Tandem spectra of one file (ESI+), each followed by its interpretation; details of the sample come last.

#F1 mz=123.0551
123.0550 88 C6H7N2O+ (precursor)
111.0313 8
106.0285 5 C6H4NO+ (loss of NH3)
96.0455 38
81.0542 11
80.0499 100 C5H6N+ (loss of HNCO)
79.0380 4
78.0348 32
Annotation: [M+H]+ of C6H6N2O, probably Nicotinamide, NC(=O)c1cccnc1. This scan alone may not settle the call. Retention 0.3 min.
Structure candidates for C6H6N2O [M+H]+, most likely first: Nicotinamide, NC(=O)c1cccnc1 70% | other 30%

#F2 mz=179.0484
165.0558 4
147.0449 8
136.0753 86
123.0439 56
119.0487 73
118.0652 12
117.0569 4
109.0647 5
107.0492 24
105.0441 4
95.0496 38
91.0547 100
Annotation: Ion formula probably C5H11N2O3S+. The call may need more than this one scan. Much of the strong signal is not assigned to this ion. Retention 0.3 min.

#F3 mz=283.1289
211.9409 6
190.9583 6
182.0797 20
165.0546 52 C9H9O3+ (loss of C4H10N2O2)
147.0428 9
137.0808 10
136.0757 100 C8H10NO+ (loss of C5H9NO4)
130.9988 6
123.0437 20 C7H7O2+ (loss of C6H12N2O3)
119.0485 13 C8H7O+ (loss of C5H12N2O4)
74.0614 13
Annotation: [M+H]+ of C13H18N2O5; a weak lead is Thr-Tyr, CC(O)C(N)C(=O)NC(Cc1ccc(O)cc1)C(=O)O or something close to it. Likely class: Carboxylic acids and derivatives. Retention 0.5 min.
Structure candidates for C13H18N2O5 [M+H]+, most likely first: Thr-Tyr, CC(O)C(N)C(=O)NC(Cc1ccc(O)cc1)C(=O)O 60% | CC(OC(=O)C(N)Cc1ccc(O)cc1)C(N)C(=O)O 4% | CC(N)C(O)C(=O)NC(Cc1ccc(O)cc1)C(=O)O (in silico) 3% | other 33%

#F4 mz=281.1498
279.0940 11
219.0575 7
201.0470 7
182.0823 7
166.0611 5
165.0529 9
137.0735 9
136.0751 100 C8H10NO+ (loss of C6H11NO3)
119.0488 17 C8H7O+ (loss of C6H14N2O3)
91.0555 10
72.0820 13
Annotation: C14H21N2O4+; most likely C14H20N2O4 as [M+H]+. No structure assigned. Likely class: Carboxylic acids and derivatives. This scan alone may not settle the call. Retention 0.7 min.
Structure candidates for C14H20N2O4 [M+H]+, most likely first: Val-Tyr, CC(C)C(N)C(=O)NC(Cc1ccc(O)cc1)C(=O)O 30% | CCCC(N)C(=O)NC(Cc1ccc(O)cc1)C(=O)O 4% | other 66%

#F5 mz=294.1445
277.1178 4
276.1338 18 C14H18N3O3+ (loss of H2O)
232.0945 8
231.1130 18 C13H15N2O2+ (loss of CH5NO2)
230.1318 9
214.0892 3
186.0918 12 C12H12NO+ (loss of C2H8N2O3)
167.0871 5
166.0866 33 C9H12NO2+ (loss of C5H8N2O2)
149.0609 4
131.0498 4 C9H7O+ (loss of C5H13N3O3)
121.0852 11
120.0807 100 C8H10N+ (loss of C6H10N2O4)
103.0555 5
84.0448 22 C4H6NO+
83.0620 8
Annotation: Likely Gln-Phe, NC(=O)CCC(N)C(=O)NC(Cc1ccccc1)C(=O)O or a close isomer (C14H19N3O4, [M+H]+). Likely class: Carboxylic acids and derivatives. Retention 1.0 min.
Structure candidates for C14H19N3O4 [M+H]+, most likely first: Gln-Phe, NC(=O)CCC(N)C(=O)NC(Cc1ccccc1)C(=O)O 75% | other 25%

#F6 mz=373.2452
302.1754 12
261.1654 7
260.1594 19 C11H22N3O4+ (loss of C6H11NO)
256.1312 5
243.1395 5
205.1153 6
199.1802 33 C11H23N2O+ (loss of C6H10N2O4)
185.0922 7 C8H13N2O3+ (loss of C9H20N2O2)
169.0977 7 C8H13N2O2+
157.0959 10
148.0792 9
147.0754 100 C5H11N2O3+
141.1036 10
131.0511 5
130.0492 84 C5H8NO3+
86.0972 65 C5H12N+
84.0454 8
Annotation: C17H33N4O5+; most likely C17H32N4O5 as [M+H]+. No structure assigned. This scan alone may not settle the call. Retention 1.1 min.

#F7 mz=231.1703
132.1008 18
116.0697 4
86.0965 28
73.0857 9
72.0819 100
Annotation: C11H23N2O3+; most likely C11H22N2O3 as [M+H]+. No structure assigned. Retention 1.3 min.

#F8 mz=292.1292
246.1247 3
205.0958 5
189.0731 6
188.0705 100 C11H10NO2+ (loss of C3H8N2O2)
170.0623 5
159.0918 11 C10H11N2+ (loss of C4H7NO4)
147.0650 4
146.0593 47 C9H8NO+ (loss of C5H10N2O3)
144.0802 14 C10H10N+ (loss of C4H8N2O4)
143.0700 4 C7H11O3+ (loss of C7H7N3O)
132.0804 10 C9H10N+ (loss of C5H8N2O4)
130.0654 9 C9H8N+ (loss of C5H10N2O4)
120.0796 4
118.0666 4
Annotation: [M+H]+ of C14H17N3O4; a weak lead is NC(CO)C(=O)NC(Cc1c[nH]c2ccccc12)C(=O)O or something close to it. Likely class: Carboxylic acids and derivatives. Retention 1.6 min.
Structure candidates for C14H17N3O4 [M+H]+, most likely first: NC(CO)C(=O)NC(Cc1c[nH]c2ccccc12)C(=O)O 68% | other 32%

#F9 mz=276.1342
205.0980 5 C11H13N2O2+ (loss of C3H5NO)
189.0740 10
188.0705 100 C11H10NO2+ (loss of C3H8N2O)
170.0586 6
159.0918 14 C10H11N2+ (loss of C4H7NO3)
147.0632 5
146.0595 64 C9H8NO+ (loss of C5H10N2O2)
144.0809 17 C10H10N+ (loss of C4H8N2O3)
143.0723 4
132.0807 10 C9H10N+ (loss of C5H8N2O3)
130.0650 5 C9H8N+ (loss of C5H10N2O3)
118.0646 11 C8H8N+ (loss of C6H10N2O3)
Annotation: Likely Alanyl-tryptophan, CC(N)C(=O)NC(Cc1c[nH]c2ccccc12)C(=O)O or a close isomer (C14H17N3O3, [M+H]+). Likely class: Carboxylic acids and derivatives. Retention 1.8 min.
Structure candidates for C14H17N3O3 [M+H]+, most likely first: Alanyl-tryptophan, CC(N)C(=O)NC(Cc1c[nH]c2ccccc12)C(=O)O 71% | other 29%

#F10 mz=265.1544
166.0850 25
149.0591 5 C9H9O2+ (loss of C5H12N2O)
121.0833 7
120.0807 100 C8H10N+ (loss of C6H11NO3)
103.0550 6 C8H7+ (loss of C6H14N2O3)
72.0812 32 C4H10N+ (loss of C10H11NO3)
Annotation: C14H21N2O3+; most likely C14H20N2O3 as [M+H]+. No structure assigned. Likely class: Carboxylic acids and derivatives. Retention 2.2 min.
Structure candidates for C14H20N2O3 [M+H]+, most likely first: Valylphenylalanine, CC(C)C(N)C(=O)NC(Cc1ccccc1)C(=O)O 10% | other 90%

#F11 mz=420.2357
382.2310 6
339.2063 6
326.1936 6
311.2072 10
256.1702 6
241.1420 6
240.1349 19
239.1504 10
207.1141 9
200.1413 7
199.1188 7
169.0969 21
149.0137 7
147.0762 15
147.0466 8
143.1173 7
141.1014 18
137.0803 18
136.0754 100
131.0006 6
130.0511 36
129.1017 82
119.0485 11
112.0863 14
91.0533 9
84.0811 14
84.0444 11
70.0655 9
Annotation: By mass alone: 169.0969 C8H13N2O2+, 147.0762 C5H11N2O3+, 136.0754 C8H10NO+, 112.0863 C5H10N3+, 84.0811 C5H10N+, 84.0444 C4H6NO+, 70.0655 C4H8N+. Commonly read as 136.0754 (tyrosine immonium), though other structures fit. Retention 2.5 min.

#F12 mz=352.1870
239.1012 25
194.1047 4
193.0977 26 C10H13N2O2+ (loss of C7H13NO3)
183.0884 5
182.0817 85 C9H12NO3+ (loss of C8H14N2O2)
171.1132 4 C8H15N2O2+ (loss of C9H11NO3)
166.0566 5
165.0541 65 C9H9O3+ (loss of C8H17N3O2)
147.0421 10
143.1184 7 C7H15N2O+
137.0753 5
136.0757 100 C8H10NO+
129.0991 3
123.0422 8
119.0493 8 C8H7O+
110.0714 4
87.1008 5
86.0971 35 C5H12N+
Annotation: [M+H]+ of C17H25N3O5; a weak lead is Leu-Gly-Tyr, CC(C)CC(N)C(=O)NCC(=O)NC(Cc1ccc(O)cc1)C(=O)O or something close to it. Likely class: Polypeptides. Retention 2.5 min.
Structure candidates for C17H25N3O5 [M+H]+, most likely first: Leu-Gly-Tyr, CC(C)CC(N)C(=O)NCC(=O)NC(Cc1ccc(O)cc1)C(=O)O 51% | Ile-Gly-Tyr, CCC(C)C(N)C(=O)NCC(=O)NC(Cc1ccc(O)cc1)C(=O)O 7% | Gly-Leu-Tyr, CC(C)CC(NC(=O)CN)C(=O)NC(Cc1ccc(O)cc1)C(=O)O 4% | other 38%

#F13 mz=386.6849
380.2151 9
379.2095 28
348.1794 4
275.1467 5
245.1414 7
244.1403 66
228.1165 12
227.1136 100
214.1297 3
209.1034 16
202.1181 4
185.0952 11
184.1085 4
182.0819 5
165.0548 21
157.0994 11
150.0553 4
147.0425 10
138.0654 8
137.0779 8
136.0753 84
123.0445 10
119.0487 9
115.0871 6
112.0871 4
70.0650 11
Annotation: By mass alone: 138.0654 C6H8N3O+, 123.0445 C7H7O2+, 115.0871 C5H11N2O+, 70.0650 C4H8N+. Retention 2.5 min.

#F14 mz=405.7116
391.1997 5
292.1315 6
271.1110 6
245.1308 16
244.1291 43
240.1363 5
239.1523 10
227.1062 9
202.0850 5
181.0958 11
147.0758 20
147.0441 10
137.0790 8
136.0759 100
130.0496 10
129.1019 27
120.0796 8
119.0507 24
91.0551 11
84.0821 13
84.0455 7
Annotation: By mass alone: 147.0758 C5H11N2O3+, 136.0759 C8H10NO+, 130.0496 C5H8NO3+. Commonly read as 136.0759 (tyrosine immonium), though other structures fit. Retention 2.6 min.

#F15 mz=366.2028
253.1170 21 C12H17N2O4+ (loss of C6H11NO)
207.1154 9
185.1276 9 C9H17N2O2+ (loss of C9H11NO3)
184.0893 3
183.0856 6
182.0805 100 C9H12NO3+ (loss of C9H16N2O2)
165.0547 59 C9H9O3+
157.1324 53
147.0435 9 C9H7O2+
137.0779 6
136.0760 75 C8H10NO+
123.0445 13 C7H7O2+
119.0455 5 C3H7N2O3+
110.0703 5 C5H8N3+
86.0965 51 C5H12N+
Annotation: C18H28N3O5+; most likely C18H27N3O5 as [M+H]+. No structure assigned. Likely class: Polypeptides. Retention 2.6 min.
Structure candidates for C18H27N3O5 [M+H]+, most likely first: Ile-Ala-Tyr, CCC(C)C(N)C(=O)NC(C)C(=O)NC(Cc1ccc(O)cc1)C(=O)O 7% | Leu-Ala-Tyr, CC(C)CC(N)C(=O)NC(C)C(=O)NC(Cc1ccc(O)cc1)C(=O)O 6% | other 87%

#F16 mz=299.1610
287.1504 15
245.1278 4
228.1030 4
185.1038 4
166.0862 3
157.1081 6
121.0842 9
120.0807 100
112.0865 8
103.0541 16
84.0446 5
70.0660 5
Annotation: By mass alone: 120.0807 C8H10N+, 112.0865 C5H10N3+, 103.0541 C8H7+. Commonly read as 120.0807 (phenylalanine immonium), though other structures fit. Retention 2.7 min.

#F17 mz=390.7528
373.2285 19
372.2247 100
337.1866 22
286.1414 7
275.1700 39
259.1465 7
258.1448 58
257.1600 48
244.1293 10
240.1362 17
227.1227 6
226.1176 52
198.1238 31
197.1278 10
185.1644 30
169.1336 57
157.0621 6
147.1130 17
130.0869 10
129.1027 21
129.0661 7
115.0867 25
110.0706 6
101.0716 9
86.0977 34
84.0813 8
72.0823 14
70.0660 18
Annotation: By mass alone: 169.1336 C9H17N2O+, 147.1130 C6H15N2O2+, 130.0869 C6H12NO2+, 129.1027 C6H13N2O+, 129.0661 C5H9N2O2+, 115.0867 C5H11N2O+, 110.0706 C5H8N3+, 101.0716 C4H9N2O+, 84.0813 C5H10N+. Retention 2.8 min.

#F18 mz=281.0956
235.0836 5
219.0568 10
201.0466 9
166.0842 11
132.0803 21 C9H10N+ (loss of C4H7NO3S)
124.0876 6
121.0835 7
120.0802 100 C8H10N+ (loss of C5H7NO3S)
110.0715 10
103.0532 7 C8H7+ (loss of C5H10N2O3S)
88.0220 19 C3H6NS+ (loss of C10H11NO3)
Annotation: Likely 3-phenyl-2-(1,3-thiazolidine-4-carbonylamino)propanoic acid, O=C(O)C(Cc1ccccc1)NC(=O)C1CSCN1 or a close isomer (C13H16N2O3S, [M+H]+). Likely class: Carboxylic acids and derivatives. Retention 2.8 min.
Structure candidates for C13H16N2O3S [M+H]+, most likely first: 3-phenyl-2-(1,3-thiazolidine-4-carbonylamino)propanoic acid, O=C(O)C(Cc1ccccc1)NC(=O)C1CSCN1 71% | other 29%

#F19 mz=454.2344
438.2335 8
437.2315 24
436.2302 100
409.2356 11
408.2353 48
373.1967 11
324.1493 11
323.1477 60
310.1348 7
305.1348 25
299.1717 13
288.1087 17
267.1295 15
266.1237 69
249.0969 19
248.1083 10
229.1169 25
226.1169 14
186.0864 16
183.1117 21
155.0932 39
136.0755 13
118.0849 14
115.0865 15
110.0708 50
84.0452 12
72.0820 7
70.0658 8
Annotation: By mass alone: 136.0755 C8H10NO+, 115.0865 C5H11N2O+, 110.0708 C5H8N3+. Commonly read as 110.0708 (histidine immonium), though other structures fit. Retention 2.8 min.

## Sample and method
Organism: Mus musculus
Acquired on: impact
Sample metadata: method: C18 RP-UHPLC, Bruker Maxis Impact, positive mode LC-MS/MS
Tags: GNPS, Metabolomics, mus musculus
